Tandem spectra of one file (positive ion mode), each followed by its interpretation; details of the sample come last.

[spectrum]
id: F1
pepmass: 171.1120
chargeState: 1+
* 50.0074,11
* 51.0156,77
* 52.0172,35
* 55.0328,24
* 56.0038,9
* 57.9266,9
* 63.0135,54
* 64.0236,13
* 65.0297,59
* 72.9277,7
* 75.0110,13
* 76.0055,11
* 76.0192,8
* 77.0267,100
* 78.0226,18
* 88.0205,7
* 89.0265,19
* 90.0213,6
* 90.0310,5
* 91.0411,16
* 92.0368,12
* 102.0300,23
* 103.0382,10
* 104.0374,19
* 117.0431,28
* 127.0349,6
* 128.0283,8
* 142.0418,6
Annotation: Best ion formula, uncertain: C8H15N2O2+. This scan alone may not settle the call. Some main peaks are unassigned, so the spectrum may be mixed. It comes off at 0.9 min.

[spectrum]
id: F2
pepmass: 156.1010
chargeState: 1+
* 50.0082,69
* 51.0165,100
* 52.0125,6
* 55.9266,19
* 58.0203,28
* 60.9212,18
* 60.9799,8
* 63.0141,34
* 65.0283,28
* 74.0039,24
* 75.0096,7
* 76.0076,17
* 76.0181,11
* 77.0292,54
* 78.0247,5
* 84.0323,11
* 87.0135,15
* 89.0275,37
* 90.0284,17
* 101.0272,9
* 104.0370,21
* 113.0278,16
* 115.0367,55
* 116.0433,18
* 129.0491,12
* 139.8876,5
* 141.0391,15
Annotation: Best ion formula, uncertain: C8H14NO2+. This scan alone may not settle the call. Some main peaks are unassigned, so the spectrum may be mixed. It comes off at 0.9 min.

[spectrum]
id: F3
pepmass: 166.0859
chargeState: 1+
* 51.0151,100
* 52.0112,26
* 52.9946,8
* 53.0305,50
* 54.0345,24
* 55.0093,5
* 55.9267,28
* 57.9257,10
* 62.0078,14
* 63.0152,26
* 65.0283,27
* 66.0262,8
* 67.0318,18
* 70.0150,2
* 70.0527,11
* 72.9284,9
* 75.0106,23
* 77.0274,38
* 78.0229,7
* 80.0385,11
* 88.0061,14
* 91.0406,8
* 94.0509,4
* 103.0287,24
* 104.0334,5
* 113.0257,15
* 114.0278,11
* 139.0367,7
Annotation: Best ion formula, uncertain: C9H12NO2+. Some main peaks are unassigned, so the spectrum may be mixed. It comes off at 0.9 min.

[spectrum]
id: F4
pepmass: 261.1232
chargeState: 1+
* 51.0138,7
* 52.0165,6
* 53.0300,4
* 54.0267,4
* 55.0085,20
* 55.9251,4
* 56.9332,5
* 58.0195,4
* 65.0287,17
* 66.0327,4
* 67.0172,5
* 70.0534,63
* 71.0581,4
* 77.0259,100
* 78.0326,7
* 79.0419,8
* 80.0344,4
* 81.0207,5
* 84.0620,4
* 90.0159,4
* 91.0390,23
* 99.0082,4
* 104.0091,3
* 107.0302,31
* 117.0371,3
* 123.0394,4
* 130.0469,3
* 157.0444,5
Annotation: [M+H]+ of C14H16N2O3; probably cyclo(tyrosyl-prolyl), O=C1NC(Cc2ccc(O)cc2)C(=O)N2CCCC12 or a near isomer. Likely class: Carboxylic acids and derivatives. This scan alone may not settle the call. Estimated probability 0.86. It comes off at 0.9 min.
Fragment ions: 52.0165 = C3H2N+; 67.0172 = C4H3O+; 78.0326 = C5H4N+; 80.0344 = CH6NO3+; 91.0390 = C3H7O3+
Chance of each structure for C14H16N2O3 [M+H]+: cyclo(tyrosyl-prolyl), O=C1NC(Cc2ccc(O)cc2)C(=O)N2CCCC12, p=86%; something else, p=14%

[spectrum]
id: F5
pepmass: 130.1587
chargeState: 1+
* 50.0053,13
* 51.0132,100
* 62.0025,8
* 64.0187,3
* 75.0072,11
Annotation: Best ion formula, uncertain: C8H20N+. Some main peaks are unassigned, so the spectrum may be mixed. It comes off at 1.0 min.

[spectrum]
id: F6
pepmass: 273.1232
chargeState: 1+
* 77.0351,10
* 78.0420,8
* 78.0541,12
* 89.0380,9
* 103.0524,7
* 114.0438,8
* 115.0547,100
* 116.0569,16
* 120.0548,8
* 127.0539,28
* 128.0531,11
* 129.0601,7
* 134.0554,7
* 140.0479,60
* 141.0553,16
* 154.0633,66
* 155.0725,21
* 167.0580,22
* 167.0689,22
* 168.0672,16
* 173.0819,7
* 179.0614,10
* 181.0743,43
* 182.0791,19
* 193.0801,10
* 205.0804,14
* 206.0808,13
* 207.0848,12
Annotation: Ion C15H17N2O3+, likely [M+H]+ of C15H16N2O3; structure open. Estimated probability 0.89. It comes off at 1.0 min.
Fragment ions: 78.0541 = C2H8NO2+; 89.0380 = C7H5+; 103.0524 = C8H7+; 115.0547 = C9H7+; 127.0539 = C10H7+; 140.0479 = C10H6N+; 141.0553 = C7H9O3+; 154.0633 = C11H8N+; 167.0689 = C9H11O3+; 179.0614 = C12H7N2+; 181.0743 = C12H9N2+; 206.0808 = C11H12NO3+
Chance of each structure for C15H16N2O3 [M+H]+: OCC(O)C(O)Cc1nccc2c1[nH]c1ccccc12 (in silico), p=11%; 4-(9H-Pyrido[3,4-b]indol-1-yl)-1,2,4-butanetriol, OCC(O)CC(O)c1nccc2c1[nH]c1ccccc12, p=3%; something else, p=86%

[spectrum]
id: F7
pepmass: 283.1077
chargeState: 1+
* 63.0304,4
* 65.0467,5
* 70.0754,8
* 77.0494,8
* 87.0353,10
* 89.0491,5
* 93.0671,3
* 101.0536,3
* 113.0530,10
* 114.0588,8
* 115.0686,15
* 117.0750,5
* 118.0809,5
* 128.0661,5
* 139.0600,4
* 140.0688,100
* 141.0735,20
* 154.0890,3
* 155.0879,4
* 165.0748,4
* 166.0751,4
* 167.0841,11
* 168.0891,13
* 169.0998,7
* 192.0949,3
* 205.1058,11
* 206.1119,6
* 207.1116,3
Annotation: Ion C16H15N2O3+, likely [M+H]+ of C16H14N2O3; structure open. This scan alone may not settle the call. Estimated probability 0.90. It comes off at 1.0 min.
Fragment ions: 140.0688 = C7H10NO2+; 167.0841 = C13H11+; 169.0998 = C13H13+

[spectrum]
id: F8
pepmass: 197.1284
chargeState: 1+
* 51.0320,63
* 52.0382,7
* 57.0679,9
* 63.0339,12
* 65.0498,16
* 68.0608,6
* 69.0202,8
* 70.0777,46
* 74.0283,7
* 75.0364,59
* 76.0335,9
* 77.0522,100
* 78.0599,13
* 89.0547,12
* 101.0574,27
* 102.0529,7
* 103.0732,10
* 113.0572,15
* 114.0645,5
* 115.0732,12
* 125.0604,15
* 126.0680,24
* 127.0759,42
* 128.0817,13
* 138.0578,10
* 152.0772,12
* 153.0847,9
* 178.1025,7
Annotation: Best ion formula, uncertain: C10H17N2O2+. This scan alone may not settle the call. Some main peaks are unassigned, so the spectrum may be mixed. It comes off at 1.0 min.

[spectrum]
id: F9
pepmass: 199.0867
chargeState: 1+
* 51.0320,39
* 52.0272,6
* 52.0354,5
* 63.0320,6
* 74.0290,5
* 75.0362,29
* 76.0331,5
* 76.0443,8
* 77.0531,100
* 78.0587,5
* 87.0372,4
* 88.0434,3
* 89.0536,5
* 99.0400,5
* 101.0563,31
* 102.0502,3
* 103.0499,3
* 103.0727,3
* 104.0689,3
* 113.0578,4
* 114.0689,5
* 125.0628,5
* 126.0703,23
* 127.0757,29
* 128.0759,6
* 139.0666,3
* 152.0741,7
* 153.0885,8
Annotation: Ion formula C12H11N2O+; adduct and structure open. This scan alone may not settle the call. Some main peaks are unassigned, so the spectrum may be mixed. It comes off at 1.0 min.

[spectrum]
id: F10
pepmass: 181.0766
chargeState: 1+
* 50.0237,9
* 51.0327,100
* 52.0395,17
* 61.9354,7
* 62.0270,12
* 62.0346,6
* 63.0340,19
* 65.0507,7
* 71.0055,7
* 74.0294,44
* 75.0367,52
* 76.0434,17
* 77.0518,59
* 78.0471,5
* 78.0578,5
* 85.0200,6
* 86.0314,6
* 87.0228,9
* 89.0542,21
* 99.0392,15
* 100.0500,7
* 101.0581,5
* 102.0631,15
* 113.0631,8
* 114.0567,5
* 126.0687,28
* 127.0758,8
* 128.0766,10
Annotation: Best ion formula, uncertain: C12H9N2+. This scan alone may not settle the call. Some main peaks are unassigned, so the spectrum may be mixed. It comes off at 1.0 min.

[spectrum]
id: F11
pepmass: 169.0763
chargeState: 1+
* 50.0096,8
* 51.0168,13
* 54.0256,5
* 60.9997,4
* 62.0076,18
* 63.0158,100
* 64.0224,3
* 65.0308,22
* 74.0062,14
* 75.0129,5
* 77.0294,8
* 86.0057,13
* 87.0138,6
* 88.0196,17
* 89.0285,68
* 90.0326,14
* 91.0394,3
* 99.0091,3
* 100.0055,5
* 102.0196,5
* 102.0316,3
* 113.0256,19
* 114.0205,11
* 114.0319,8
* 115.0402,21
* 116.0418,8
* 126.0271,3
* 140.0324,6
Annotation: Ion formula C11H9N2+; adduct and structure open. This scan alone may not settle the call. Some main peaks are unassigned, so the spectrum may be mixed. It comes off at 1.1 min.

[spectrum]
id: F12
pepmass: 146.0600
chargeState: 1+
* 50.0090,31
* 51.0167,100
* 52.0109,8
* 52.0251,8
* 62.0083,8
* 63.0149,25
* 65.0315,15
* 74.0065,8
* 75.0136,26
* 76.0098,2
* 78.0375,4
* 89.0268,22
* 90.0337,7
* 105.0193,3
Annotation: Ion formula C9H8NO+; adduct and structure open. Some main peaks are unassigned, so the spectrum may be mixed. It comes off at 1.1 min.

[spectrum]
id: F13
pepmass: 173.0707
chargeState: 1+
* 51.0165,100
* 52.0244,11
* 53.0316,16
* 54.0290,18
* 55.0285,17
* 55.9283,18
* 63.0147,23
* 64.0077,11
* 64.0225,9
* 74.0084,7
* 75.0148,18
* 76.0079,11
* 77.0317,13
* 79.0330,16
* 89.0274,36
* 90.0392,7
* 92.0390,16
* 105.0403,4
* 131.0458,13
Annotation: Ion formula C10H9N2O+; adduct and structure open. This scan alone may not settle the call. Some main peaks are unassigned, so the spectrum may be mixed. It comes off at 1.1 min.

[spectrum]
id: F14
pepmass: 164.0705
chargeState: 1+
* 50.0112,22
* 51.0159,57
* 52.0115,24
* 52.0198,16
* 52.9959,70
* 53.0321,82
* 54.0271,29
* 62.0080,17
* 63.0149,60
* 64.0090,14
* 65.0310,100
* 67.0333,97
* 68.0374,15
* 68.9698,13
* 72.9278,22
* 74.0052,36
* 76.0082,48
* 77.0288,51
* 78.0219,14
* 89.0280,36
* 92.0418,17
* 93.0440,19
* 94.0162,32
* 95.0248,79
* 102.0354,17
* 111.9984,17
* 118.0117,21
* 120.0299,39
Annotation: Best ion formula, uncertain: C9H10NO2+. This scan alone may not settle the call. Some main peaks are unassigned, so the spectrum may be mixed. It comes off at 1.1 min.

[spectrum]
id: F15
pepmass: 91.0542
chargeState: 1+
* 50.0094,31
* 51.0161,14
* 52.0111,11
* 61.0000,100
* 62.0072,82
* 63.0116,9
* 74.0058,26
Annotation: Best ion formula, uncertain: C7H7+. This scan alone may not settle the call. Some main peaks are unassigned, so the spectrum may be mixed. It comes off at 1.1 min.

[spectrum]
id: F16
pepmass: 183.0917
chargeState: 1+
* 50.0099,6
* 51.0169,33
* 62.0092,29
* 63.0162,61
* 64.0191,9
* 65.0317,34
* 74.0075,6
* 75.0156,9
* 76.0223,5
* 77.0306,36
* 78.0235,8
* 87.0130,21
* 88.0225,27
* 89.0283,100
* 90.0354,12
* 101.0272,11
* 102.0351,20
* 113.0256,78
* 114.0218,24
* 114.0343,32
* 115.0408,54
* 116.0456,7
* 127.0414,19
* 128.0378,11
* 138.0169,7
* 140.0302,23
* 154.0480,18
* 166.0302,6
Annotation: Best ion formula, uncertain: C12H11N2+. This scan alone may not settle the call. Some main peaks are unassigned, so the spectrum may be mixed. It comes off at 1.1 min.

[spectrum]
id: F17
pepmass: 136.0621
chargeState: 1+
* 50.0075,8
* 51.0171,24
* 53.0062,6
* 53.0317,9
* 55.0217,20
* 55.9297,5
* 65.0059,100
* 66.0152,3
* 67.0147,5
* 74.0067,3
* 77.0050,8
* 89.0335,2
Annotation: Best ion formula, uncertain: C5H6N5+. This scan alone may not settle the call. Some main peaks are unassigned, so the spectrum may be mixed. It comes off at 1.1 min.

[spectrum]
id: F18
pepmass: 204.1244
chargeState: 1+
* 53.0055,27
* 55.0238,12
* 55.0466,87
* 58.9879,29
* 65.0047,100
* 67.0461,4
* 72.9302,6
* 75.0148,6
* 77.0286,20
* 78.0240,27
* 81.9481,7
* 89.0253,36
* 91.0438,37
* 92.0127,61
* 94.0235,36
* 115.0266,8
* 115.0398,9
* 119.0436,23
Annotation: Best ion formula, uncertain: C10H14N5+. This scan alone may not settle the call. Some main peaks are unassigned, so the spectrum may be mixed. It comes off at 1.1 min.

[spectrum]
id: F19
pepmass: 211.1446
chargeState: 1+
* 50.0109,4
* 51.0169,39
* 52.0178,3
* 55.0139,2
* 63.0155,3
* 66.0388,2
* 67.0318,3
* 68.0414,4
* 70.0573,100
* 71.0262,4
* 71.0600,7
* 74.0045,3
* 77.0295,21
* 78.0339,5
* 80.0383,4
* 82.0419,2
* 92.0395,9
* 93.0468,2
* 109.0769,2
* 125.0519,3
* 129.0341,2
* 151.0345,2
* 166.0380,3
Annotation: Best ion formula, uncertain: C11H19N2O2+. This scan alone may not settle the call. Some main peaks are unassigned, so the spectrum may be mixed. It comes off at 1.1 min.

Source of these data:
Source: Antarctic bacteria
Mass spectrometer: Agilent QTOF
Sample metadata: medium: M2; treatment: lipopolysaccharide (LPS)
Data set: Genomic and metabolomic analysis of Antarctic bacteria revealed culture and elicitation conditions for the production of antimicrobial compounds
Keywords: Metabolome, Antarctic, Bacteria
Accession: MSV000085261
